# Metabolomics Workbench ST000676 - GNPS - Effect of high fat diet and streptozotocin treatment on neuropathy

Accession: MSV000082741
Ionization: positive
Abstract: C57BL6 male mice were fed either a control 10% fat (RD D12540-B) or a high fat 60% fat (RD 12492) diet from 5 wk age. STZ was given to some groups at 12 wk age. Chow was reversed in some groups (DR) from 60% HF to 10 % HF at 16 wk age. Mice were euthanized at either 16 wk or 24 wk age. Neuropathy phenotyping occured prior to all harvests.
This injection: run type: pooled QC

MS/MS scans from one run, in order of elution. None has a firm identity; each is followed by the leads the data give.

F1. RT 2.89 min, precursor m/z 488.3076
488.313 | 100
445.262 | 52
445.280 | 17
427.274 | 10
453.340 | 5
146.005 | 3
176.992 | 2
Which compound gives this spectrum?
Ion formula probably C23H48NNaO6P+. This ion alone may not settle the call.

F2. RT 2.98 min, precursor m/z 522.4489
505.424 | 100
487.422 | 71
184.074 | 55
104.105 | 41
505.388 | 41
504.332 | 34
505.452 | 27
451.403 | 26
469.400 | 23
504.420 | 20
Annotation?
Mass differences fit NH3 to 505.424.

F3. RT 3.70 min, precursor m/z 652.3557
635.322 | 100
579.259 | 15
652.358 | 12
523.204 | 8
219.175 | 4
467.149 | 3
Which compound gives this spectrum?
Ion formula probably C34H56NO7P2+. Estimated probability 0.57.
Annotated peaks: 635.322 = C34H53O7P2+ (loss of NH3); 652.358 = C34H56NO7P2+ precursor

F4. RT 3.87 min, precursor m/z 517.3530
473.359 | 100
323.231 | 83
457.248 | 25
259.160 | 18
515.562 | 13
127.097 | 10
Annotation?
Ion formula probably C29H50NaO6+. This ion alone may not settle the call.

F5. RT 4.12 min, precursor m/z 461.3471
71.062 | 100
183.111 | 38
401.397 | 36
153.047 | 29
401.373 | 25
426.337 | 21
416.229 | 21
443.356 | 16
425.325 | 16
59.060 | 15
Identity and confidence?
Mass differences fit 2 H2O to 425.325. Small ions: 59.060 C2H7N2+.

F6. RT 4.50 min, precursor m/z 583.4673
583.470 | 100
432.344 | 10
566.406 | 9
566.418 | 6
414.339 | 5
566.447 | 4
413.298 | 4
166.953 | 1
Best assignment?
Ion formula probably C36H64NaO4+. This ion alone may not settle the call.

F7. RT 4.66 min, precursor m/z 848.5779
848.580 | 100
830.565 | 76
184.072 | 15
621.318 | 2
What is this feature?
Probably PC 40:7;O, C48H82NO9P, as [M+H]+. Estimated probability 0.85.
Annotated peaks: 830.565 = C48H81NO8P+ (loss of H2O); 848.580 = C48H83NO9P+ precursor

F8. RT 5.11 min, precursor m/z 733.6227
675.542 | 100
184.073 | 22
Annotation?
A weak lead: SM 36:0;O2, C41H85N2O6P, [M+H]+. Estimated probability 0.68.
Annotated peaks: 184.073 = C5H15NO4P+; 675.542 = C37H76N2O6P+ (loss of C4H10)
